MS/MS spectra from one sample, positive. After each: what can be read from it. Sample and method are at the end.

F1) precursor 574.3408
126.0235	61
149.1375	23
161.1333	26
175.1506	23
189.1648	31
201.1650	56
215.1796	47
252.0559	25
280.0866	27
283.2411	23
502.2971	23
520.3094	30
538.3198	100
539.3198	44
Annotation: [M+H]+ of C29H51NO8S; probably CC(CCC(O)C(C)C(=O)NCCS(=O)(=O)O)C1CCC2C3C(O)CC4CC(O)CCC4(C)C3CC(O)C12C or a near isomer. This scan alone may not settle the call. Elutes at 4.8 min.
Peak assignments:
- 538.3198: C29H48NO6S+
- 520.3094: C29H46NO5S+
- 502.2971: C29H44NO4S+
- 283.2411: C21H31+
- 280.0866: C10H18NO6S+
- 215.1796: C16H23+
- 201.1650: C15H21+
- 189.1648: C14H21+
- 175.1506: C10H23S+
- 161.1333: C12H17+
Candidates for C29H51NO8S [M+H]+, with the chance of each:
- CC(CCC(O)C(C)C(=O)NCCS(=O)(=O)O)C1CCC2C3C(O)CC4CC(O)CCC4(C)C3CC(O)C12C, p=0.24
- not listed, p=0.76

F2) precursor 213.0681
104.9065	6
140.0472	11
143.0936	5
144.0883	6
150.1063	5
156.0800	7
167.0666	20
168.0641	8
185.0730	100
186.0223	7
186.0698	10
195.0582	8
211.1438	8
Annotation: Mass differences fit CO to 185.0730. Formula candidates: C9H13N2O2S+, score 0.52. Top candidate: [M+H]+ of C9H12N2O2S. Under C9H13N2O2S+: main product ions: 195.0582 C9H11N2OS+, 185.0730 C8H13N2OS+. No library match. Elutes at 2.6 min.

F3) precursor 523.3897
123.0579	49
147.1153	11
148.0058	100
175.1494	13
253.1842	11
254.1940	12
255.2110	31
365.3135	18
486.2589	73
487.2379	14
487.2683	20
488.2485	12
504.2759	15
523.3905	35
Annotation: No confident formula. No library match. Elutes at 5.0 min.

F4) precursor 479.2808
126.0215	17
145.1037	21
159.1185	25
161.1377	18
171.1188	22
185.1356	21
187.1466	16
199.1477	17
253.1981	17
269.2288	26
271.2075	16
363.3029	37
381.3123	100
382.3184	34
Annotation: Tentative composition C27H43O5S+. Elutes at 5.0 min.
Peak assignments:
- 381.3123: C27H41O+
- 269.2288: C17H33S+
- 253.1981: C16H29S+
- 199.1477: C15H19+
- 187.1466: C14H19+
- 185.1356: C11H21S+
- 145.1037: C8H17S+

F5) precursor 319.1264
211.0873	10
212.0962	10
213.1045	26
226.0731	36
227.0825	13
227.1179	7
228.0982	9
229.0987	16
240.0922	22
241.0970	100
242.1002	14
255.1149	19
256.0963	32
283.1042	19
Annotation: Ion C16H19N2O5+, likely [M+H]+ of C16H18N2O5; structure open. Elutes at 3.3 min.
Peak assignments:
- 256.0963: C15H14NO3+
- 241.0970: C14H13N2O2+
- 229.0987: C13H13N2O2+
- 227.1179: C14H15N2O+
- 227.0825: C13H11N2O2+
- 226.0731: C13H10N2O2+•
- 211.0873: C13H11N2O+
Candidates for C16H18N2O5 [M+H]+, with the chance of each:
- C=CC1=C(C)C(O)(C=C2NC(=O)C(CCC(=O)O)=C2C)NC1=O, p=0.09
- C=CC1=C(C)C(=O)NC1(O)C=C1NC(=O)C(CCC(=O)O)=C1C, p=0.08
- C=CC1=C(C)C(=O)NC1=CC1(O)NC(=O)C(CCC(=O)O)=C1C, p=0.05
- not listed, p=0.78

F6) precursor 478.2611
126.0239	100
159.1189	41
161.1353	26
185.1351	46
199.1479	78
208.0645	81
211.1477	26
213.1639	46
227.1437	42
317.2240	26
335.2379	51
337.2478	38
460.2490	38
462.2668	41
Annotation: Composition C26H40NO5S+; not identified further. Elutes at 4.0 min.
Peak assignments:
- 460.2490: C26H38NO4S+
- 317.2240: C24H29+
- 227.1437: C16H19O+
- 213.1639: C16H21+
- 211.1477: C16H19+
- 208.0645: C7H14NO4S+
- 199.1479: C15H19+
- 185.1351: C11H21S+
- 161.1353: C9H21S+

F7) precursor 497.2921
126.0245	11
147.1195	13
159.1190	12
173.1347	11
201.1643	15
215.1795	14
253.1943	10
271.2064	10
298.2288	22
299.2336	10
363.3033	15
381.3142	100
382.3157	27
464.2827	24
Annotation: Composition C27H45O6S+; not identified further. Much of the strong signal is not assigned to this ion. Elutes at 4.9 min.

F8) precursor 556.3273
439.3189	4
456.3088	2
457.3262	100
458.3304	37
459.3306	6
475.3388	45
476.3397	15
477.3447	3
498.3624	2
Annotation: Composition C29H50NO7S+; not identified further. This scan alone may not settle the call. Elutes at 4.8 min.

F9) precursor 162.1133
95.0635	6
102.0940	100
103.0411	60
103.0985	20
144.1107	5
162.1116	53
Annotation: Tentative composition C7H16NO3+. This scan alone may not settle the call. Much of the strong signal is not assigned to this ion. Elutes at 0.3 min.

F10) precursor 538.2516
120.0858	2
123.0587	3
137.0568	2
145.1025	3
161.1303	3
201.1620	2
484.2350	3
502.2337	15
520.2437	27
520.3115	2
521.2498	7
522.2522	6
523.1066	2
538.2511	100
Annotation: Mass differences fit H2O to 520.2437, 2 H2O to 502.2337. No confident formula. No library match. Elutes at 4.6 min.

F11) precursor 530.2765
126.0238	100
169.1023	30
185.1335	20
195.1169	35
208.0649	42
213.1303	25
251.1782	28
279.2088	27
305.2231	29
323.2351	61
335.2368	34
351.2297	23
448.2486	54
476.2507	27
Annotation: Ion C26H44NO8S+, likely [M+H]+ of C26H43NO8S; structure open. Elutes at 3.5 min.
Peak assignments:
- 351.2297: C24H31O2+
- 335.2368: C24H31O+
- 323.2351: C23H31O+
- 279.2088: C21H27+
- 251.1782: C19H23+
- 213.1303: C12H21OS+
- 208.0649: C7H14NO4S+
- 195.1169: C15H15+
- 185.1335: C14H17+
- 169.1023: C13H13+
Candidates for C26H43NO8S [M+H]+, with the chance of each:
- CC(C=CC(=O)NCCS(=O)(=O)O)C1CCC2C3C(O)C(O)C4CC(O)CCC4(C)C3CC(O)C12C, p=0.10
- CC(CCC(=O)NCCS(=O)(=O)O)C1CCC2C3C(O)CC4CC(O)CCC4(C)C3CCC12C(=O)O (in silico), p=0.05
- not listed, p=0.85

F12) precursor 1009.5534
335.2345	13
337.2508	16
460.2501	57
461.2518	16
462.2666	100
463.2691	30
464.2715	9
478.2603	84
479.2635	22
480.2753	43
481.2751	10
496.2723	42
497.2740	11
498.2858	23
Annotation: Tentative composition C52H85N2O13S2+. Another ion of the same compound would help confirm this. Elutes at 4.0 min.

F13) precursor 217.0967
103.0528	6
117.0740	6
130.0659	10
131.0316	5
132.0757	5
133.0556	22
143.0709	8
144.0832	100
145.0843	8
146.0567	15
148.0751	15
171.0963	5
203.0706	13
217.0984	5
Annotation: Ion C12H13N2O2+, likely [M+H]+ of C12H12N2O2; structure open. Much of the strong signal is not assigned to this ion. Elutes at 1.8 min.

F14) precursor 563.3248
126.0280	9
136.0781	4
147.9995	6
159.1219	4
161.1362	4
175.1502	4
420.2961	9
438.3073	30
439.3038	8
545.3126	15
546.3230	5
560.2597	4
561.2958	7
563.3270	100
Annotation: Formula candidates: C29H47N4O5S+, score 0.15. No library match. Elutes at 3.9 min.

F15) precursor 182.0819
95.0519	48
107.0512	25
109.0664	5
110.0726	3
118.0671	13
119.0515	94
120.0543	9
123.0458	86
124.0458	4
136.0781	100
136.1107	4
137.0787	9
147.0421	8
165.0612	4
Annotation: Tentative composition C9H12NO3+. This scan alone may not settle the call. Much of the strong signal is not assigned to this ion. Elutes at 0.4 min.

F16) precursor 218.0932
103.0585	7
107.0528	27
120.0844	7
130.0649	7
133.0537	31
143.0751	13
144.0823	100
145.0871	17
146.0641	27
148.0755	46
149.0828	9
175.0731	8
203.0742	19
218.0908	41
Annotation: Tentative composition C11H12N3O2+. This scan alone may not settle the call. Elutes at 2.3 min.

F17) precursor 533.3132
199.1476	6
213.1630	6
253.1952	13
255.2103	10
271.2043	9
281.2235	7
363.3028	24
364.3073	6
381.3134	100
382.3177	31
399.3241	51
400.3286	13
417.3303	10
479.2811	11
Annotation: Composition C27H49O8S+; not identified further. Much of the strong signal is not assigned to this ion. Elutes at 4.8 min.

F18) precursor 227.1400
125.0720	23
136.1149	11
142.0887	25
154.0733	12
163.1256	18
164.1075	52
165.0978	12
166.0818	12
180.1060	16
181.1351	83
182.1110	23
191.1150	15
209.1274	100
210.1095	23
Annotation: Tentative composition C11H19N2O3+. This scan alone may not settle the call. Elutes at 0.5 min.

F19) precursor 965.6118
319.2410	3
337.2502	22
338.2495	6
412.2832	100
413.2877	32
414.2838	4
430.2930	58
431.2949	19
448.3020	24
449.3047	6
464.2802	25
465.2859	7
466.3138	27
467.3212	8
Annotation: Ion C54H93O10S2+, likely [2M+H]+ of C27H46O5S; structure open. Another ion of the same compound would help confirm this. Elutes at 4.5 min.
Peak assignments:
- 337.2502: C24H33O+

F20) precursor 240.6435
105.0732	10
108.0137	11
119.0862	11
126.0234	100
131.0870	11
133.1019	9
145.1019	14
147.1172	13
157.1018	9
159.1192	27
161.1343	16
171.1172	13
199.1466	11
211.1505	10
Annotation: No confident formula. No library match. Elutes at 4.1 min.

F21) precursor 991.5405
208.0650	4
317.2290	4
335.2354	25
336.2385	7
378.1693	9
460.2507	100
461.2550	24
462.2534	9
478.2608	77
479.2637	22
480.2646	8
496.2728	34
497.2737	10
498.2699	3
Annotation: Tentative composition C52H83N2O12S2+. Another ion of the same compound would help confirm this. Elutes at 4.0 min.
Peak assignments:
- 378.1693: C23H24NO4+
- 317.2290: C21H33S+
- 208.0650: C7H14NO4S+

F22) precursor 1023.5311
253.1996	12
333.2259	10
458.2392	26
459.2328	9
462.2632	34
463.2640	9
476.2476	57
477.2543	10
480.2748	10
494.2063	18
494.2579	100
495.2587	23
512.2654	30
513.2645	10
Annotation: Tentative composition C52H83N2O14S2+. Another ion of the same compound would help confirm this. Elutes at 3.7 min.
Peak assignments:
- 462.2632: C29H36NO4+
- 253.1996: C16H29S+

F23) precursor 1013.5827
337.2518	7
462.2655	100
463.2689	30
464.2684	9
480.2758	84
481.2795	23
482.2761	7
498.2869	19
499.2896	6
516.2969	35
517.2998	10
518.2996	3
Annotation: Tentative composition C52H89N2O13S2+. Another ion of the same compound would help confirm this. Elutes at 4.1 min.

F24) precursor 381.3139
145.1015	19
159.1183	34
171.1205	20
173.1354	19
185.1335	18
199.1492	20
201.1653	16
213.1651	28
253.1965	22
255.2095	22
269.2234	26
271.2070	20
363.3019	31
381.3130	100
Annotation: Composition C27H41O+; not identified further. Elutes at 4.9 min.
Peak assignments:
- 381.3130: C27H41O+ precursor
- 363.3019: C27H39+
- 271.2070: C19H27O+
- 255.2095: C19H27+
- 253.1965: C19H25+
- 213.1651: C16H21+
- 199.1492: C15H19+
- 185.1335: C14H17+
- 145.1015: C11H13+

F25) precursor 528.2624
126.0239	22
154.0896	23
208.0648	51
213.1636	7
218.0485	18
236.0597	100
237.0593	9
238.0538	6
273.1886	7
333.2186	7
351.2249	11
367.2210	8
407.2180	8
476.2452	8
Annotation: Ion C26H42NO8S+, likely [M+H]+ of C26H41NO8S; structure open. Likely class: Steroids and steroid derivatives. This scan alone may not settle the call. Elutes at 3.8 min.
Peak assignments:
- 333.2186: C24H29O+
- 273.1886: C15H29O2S+
- 238.0538: C11H12NO3S+
- 236.0597: C8H14NO5S+
- 218.0485: C8H12NO4S+
- 213.1636: C16H21+
- 208.0648: C7H14NO4S+
Candidates, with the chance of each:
- CC(CCC(=O)NCCS(=O)(=O)O)C1CCC2C3C(O)CC4CC(O)CCC4(C)C3C(=O)C(=O)C12C as [M+H]+ (in silico), p=0.10
- CC(CCC(=O)OCCS(=O)(=O)O)C1CCC2C3C(=O)CC4CC(=O)CCC4(C)C3CC(=O)C12C as [M+NH4]+, p=0.04
- not listed, p=0.86

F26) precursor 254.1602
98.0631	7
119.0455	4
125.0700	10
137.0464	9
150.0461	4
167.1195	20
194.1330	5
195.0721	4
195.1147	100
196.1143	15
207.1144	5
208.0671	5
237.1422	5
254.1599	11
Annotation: Tentative composition C11H20N5O2+. This scan alone may not settle the call. Elutes at 0.4 min.

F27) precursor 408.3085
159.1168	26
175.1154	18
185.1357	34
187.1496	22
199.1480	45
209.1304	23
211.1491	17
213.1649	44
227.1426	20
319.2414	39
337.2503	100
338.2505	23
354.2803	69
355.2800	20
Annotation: Ion C24H42NO4+, likely [M+H]+ of C24H41NO4; structure open. Elutes at 4.6 min.
Peak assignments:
- 354.2803: C24H36NO+
- 337.2503: C24H33O+
- 319.2414: C24H31+
- 213.1649: C16H21+
- 211.1491: C16H19+
- 199.1480: C15H19+
- 159.1168: C12H15+
Candidates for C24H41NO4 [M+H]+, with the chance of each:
- CC(CCC(N)=O)C1CCC2C3C(O)CC4CC(O)CCC4(C)C3CC(O)C12C, p=0.45
- CC(CCC(=O)O)C1CCC2C3C(O)CC4CC(N)CCC4(C)C3CC(O)C12C, p=0.05
- not listed, p=0.50

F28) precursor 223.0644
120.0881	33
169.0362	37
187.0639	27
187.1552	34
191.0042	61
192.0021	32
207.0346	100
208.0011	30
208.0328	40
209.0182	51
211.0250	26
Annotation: Likely metal adduct ion. Elutes at 4.7 min.

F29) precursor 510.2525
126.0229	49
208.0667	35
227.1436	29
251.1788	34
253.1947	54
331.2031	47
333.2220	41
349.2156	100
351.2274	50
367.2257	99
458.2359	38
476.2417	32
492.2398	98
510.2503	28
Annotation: No confident formula. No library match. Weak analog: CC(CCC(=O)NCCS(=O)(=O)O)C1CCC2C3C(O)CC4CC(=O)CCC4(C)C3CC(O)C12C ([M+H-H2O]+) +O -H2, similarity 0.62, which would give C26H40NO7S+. Elutes at 3.8 min.

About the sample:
Source given for the study: animalia
Mass spectrometer: maXis
Preparation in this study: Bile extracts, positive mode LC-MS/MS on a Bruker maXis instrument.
Material: bile
Method: positive mode LC-MS/MS, maXis
Study: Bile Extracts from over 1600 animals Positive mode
